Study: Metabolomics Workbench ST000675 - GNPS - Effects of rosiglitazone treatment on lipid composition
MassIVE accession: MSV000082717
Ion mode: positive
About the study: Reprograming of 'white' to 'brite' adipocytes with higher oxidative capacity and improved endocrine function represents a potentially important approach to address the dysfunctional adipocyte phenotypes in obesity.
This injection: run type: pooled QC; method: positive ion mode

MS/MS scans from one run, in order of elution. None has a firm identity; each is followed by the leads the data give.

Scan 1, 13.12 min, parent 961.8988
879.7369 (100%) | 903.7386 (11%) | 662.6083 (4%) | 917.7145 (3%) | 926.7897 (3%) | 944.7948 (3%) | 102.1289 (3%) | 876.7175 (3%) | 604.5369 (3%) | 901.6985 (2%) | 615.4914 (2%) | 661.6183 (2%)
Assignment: Tentative composition C61H118NO6+. The selected precursor is its M+1 isotope peak.

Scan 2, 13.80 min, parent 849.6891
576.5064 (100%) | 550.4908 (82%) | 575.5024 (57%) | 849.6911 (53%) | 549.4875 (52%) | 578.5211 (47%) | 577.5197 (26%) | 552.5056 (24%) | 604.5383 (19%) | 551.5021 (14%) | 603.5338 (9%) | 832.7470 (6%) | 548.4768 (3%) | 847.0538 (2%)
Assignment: Tentative composition C53H94NaO6+.

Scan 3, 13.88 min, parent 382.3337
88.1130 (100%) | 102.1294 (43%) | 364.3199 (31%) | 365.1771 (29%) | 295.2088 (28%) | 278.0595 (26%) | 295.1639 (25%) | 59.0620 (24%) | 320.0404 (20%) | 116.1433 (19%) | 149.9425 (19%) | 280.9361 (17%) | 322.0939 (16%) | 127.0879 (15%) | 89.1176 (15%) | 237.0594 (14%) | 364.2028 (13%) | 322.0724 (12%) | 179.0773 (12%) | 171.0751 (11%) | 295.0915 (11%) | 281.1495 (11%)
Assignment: Small ions: 116.1433 C7H18N+, 88.1130 C5H14N+. Formula: undetermined. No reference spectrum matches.

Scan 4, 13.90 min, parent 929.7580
929.7601 (100%) C59H102NaO6+ (precursor) | 630.5449 (16%) | 602.5239 (11%) | 629.5496 (10%) | 632.5647 (9%) | 912.8029 (8%) | 631.5643 (8%) | 601.5146 (7%) C37H70NaO4+ | 604.5353 (3%) | 606.5396 (3%) C42H70O2+• | 628.5460 (2%) C41H72O4+• | 603.5302 (2%) | 911.7903 (2%) | 625.5087 (1%) | 864.6171 (1%) | 818.5176 (1%) | 602.4942 (1%) | 604.5642 (1%) | 603.5551 (1%) C36H75O6+ | 575.5007 (1%) | 339.2861 (1%) C19H40NaO3+ | 627.5383 (1%) C41H71O4+
Assignment: Tentative composition C59H102NaO6+.

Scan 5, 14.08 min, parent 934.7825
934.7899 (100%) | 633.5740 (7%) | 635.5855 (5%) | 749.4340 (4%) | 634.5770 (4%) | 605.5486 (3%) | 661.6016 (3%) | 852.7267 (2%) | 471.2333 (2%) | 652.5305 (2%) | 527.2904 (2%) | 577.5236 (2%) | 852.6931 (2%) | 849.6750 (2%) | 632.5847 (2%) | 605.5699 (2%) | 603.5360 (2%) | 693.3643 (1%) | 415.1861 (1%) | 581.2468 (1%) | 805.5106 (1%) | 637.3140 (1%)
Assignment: Tentative composition C60H104NO6+.

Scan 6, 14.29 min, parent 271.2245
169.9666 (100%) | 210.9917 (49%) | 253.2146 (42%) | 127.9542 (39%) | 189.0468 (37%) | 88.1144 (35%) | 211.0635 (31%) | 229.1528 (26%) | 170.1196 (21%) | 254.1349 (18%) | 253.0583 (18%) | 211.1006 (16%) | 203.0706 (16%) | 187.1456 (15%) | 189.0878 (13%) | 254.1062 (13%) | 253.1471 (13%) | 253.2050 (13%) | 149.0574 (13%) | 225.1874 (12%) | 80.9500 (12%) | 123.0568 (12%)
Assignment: Precursor loses H2O to 253.2146. Formula: undetermined. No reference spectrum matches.

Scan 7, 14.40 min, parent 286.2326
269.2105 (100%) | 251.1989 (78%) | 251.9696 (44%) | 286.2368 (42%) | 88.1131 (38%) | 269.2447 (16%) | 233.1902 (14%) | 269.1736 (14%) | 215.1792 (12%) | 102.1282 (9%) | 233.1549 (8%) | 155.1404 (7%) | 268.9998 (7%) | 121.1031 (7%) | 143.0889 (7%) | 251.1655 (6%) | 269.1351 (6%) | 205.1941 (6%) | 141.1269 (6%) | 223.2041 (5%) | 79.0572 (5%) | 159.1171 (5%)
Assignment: Small ions: 102.1282 C6H16N+, 88.1131 C5H14N+. Formula: undetermined. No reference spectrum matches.

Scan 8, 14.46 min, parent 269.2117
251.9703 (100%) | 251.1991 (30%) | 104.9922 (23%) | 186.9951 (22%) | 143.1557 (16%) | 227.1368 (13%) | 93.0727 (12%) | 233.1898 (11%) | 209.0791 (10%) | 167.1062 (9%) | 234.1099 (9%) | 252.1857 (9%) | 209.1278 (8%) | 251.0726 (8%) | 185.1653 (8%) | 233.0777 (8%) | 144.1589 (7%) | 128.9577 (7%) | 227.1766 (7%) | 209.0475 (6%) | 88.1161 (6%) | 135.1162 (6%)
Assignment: Small ions: 135.1162 C10H15+. Formula: undetermined. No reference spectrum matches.

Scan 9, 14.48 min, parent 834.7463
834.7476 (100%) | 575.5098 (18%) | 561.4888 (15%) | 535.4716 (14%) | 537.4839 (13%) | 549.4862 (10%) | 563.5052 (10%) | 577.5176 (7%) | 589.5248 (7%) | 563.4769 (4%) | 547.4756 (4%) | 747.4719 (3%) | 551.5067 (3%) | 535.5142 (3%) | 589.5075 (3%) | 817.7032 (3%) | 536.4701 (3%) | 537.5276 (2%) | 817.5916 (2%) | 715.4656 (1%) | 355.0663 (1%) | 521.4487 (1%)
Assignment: Tentative composition C52H98NO6+. The selected precursor is its M+2 isotope peak.

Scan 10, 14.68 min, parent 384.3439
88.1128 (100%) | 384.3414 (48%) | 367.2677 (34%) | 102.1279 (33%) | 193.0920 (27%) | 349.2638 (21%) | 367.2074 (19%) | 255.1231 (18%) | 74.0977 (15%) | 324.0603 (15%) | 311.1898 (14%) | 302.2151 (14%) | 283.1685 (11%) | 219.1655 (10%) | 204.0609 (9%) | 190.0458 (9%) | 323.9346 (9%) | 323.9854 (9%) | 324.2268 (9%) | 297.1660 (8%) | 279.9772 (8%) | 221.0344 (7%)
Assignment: Small ions: 102.1279 C6H16N+, 88.1128 C5H14N+. Formula: undetermined. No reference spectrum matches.

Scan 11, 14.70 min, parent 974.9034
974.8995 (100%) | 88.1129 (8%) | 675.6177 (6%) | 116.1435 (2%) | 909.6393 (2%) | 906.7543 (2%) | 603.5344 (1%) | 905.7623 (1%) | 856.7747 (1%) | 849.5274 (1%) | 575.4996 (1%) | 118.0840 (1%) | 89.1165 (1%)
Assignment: Small ions: 116.1435 C7H18N+, 88.1129 C5H14N+. Formula: undetermined. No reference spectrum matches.

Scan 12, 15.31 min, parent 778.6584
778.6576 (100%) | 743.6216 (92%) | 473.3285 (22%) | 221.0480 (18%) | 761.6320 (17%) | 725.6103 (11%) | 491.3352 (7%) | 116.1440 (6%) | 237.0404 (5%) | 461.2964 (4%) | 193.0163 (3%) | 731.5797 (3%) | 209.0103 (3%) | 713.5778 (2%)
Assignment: Precursor loses NH3 to 761.6320, H2O + NH3 to 743.6216. Small ions: 116.1440 C7H18N+. Formula: undetermined. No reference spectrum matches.

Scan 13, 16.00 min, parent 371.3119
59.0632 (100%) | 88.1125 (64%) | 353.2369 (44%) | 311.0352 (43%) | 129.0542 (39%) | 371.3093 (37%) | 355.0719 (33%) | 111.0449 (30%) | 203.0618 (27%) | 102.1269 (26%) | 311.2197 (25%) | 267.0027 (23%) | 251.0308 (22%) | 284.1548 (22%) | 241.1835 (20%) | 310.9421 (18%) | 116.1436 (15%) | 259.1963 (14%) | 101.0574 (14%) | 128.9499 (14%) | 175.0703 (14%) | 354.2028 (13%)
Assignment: Small ions: 116.1436 C7H18N+, 111.0449 C6H7O2+, 102.1269 C6H16N+, 88.1125 C5H14N+. Formula: undetermined. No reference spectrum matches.

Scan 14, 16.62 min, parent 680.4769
663.4530 (100%) C42H64O4P+ (loss of NH3) | 607.3885 (27%) C38H56O4P+ (loss of C4H11N) | 551.3279 (18%) C34H48O4P+ (loss of C8H19N) | 495.2646 (17%) C30H40O4P+ (loss of C12H27N) | 680.4856 (10%) C42H67NO4P+ (precursor) | 439.1938 (5%) | 551.3042 (2%)
Assignment: [M+NH4]+ of C42H63O4P, probably Tris(2,4-di-tert-butylphenyl)phosphate, CC(C)(C)c1ccc(OP(=O)(Oc2ccc(C(C)(C)C)cc2C(C)(C)C)Oc2ccc(C(C)(C)C)cc2C(C)(C)C)c(C(C)(C)C)c1.
Possible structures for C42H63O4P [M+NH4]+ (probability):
  Tris(2,4-di-tert-butylphenyl)phosphate, CC(C)(C)c1ccc(OP(=O)(Oc2ccc(C(C)(C)C)cc2C(C)(C)C)Oc2ccc(C(C)(C)C)cc2C(C)(C)C)c(C(C)(C)C)c1 0.73
  tris(3,5-ditert-butylphenyl) phosphate, CC(C)(C)c1cc(OP(=O)(Oc2cc(C(C)(C)C)cc(C(C)(C)C)c2)Oc2cc(C(C)(C)C)cc(C(C)(C)C)c2)cc(C(C)(C)C)c1 0.04
  none of these 0.23

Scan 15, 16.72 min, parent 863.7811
863.7810 (100%) C53H103N2O6+ (precursor) | 564.5060 (13%) | 590.5226 (9%) | 563.5060 (6%) C36H67O4+ | 589.5202 (5%) C38H69O4+ | 578.5197 (4%) | 604.5377 (4%) | 575.5041 (3%) C37H67O4+ | 576.5061 (3%) | 577.5184 (2%) | 566.5198 (2%) | 592.5400 (2%) | 59.0638 (2%) | 565.5208 (1%) C36H69O4+ | 603.5387 (1%) | 846.7443 (1%) | 581.5052 (1%)
Assignment: Tentative composition C53H103N2O6+. This ion alone may not settle the call.

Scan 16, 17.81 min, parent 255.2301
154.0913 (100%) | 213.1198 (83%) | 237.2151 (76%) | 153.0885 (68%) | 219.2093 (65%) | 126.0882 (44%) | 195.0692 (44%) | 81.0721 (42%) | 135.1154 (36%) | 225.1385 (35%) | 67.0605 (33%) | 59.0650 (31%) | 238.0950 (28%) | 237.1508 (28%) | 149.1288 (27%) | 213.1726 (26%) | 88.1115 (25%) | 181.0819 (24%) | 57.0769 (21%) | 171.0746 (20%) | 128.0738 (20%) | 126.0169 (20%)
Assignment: Tentative composition C16H31O2+. A better scan would help confirm this.

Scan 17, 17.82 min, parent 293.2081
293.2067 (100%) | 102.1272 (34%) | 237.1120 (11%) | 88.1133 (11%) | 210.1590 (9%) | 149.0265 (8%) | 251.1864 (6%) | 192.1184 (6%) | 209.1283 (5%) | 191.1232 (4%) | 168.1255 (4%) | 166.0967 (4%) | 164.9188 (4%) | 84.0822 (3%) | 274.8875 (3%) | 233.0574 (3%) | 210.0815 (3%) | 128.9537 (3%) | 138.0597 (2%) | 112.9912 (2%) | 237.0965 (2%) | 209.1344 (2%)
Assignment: Small ions: 166.0967 C8H12N3O+, 102.1272 C6H16N+. Formula: undetermined. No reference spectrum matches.

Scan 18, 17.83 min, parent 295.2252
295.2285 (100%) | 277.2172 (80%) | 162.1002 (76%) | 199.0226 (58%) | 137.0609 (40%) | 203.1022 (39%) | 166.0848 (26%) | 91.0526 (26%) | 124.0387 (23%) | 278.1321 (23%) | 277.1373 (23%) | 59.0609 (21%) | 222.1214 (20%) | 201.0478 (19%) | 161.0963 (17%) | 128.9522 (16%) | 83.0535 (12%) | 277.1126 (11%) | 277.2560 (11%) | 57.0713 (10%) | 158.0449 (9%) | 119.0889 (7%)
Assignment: Ion formula C18H31O3+; adduct and structure open.

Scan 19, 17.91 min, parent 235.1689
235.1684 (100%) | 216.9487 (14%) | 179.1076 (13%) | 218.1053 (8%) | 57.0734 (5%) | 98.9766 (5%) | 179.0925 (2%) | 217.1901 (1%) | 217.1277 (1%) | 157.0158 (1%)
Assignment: Tentative composition C15H23O2+.

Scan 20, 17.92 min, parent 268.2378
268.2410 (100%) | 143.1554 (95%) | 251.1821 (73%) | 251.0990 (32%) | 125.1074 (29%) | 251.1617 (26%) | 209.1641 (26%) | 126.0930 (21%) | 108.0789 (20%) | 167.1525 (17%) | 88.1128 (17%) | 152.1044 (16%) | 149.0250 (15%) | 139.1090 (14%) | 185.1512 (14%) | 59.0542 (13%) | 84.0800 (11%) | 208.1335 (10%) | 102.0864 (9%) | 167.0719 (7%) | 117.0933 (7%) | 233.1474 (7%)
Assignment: Precursor loses C3H9N to 209.1641. Small ions: 125.1074 C7H13N2+, 88.1128 C5H14N+, 84.0800 C5H10N+. Formula: undetermined. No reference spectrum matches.

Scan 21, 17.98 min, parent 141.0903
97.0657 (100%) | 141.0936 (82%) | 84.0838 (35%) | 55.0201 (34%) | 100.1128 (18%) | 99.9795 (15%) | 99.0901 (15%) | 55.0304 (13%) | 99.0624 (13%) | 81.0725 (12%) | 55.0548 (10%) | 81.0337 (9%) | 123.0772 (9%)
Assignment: Small ions: 97.0657 C6H9O+, 81.0337 C5H5O+, 55.0548 C4H7+. Formula: undetermined. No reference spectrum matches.

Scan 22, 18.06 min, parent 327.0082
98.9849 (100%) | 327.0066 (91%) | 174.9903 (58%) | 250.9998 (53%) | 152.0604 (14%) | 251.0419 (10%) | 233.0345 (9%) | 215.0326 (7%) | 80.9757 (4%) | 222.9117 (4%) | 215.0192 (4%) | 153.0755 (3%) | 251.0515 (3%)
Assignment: Tentative composition C9H19Cl3O4P+.
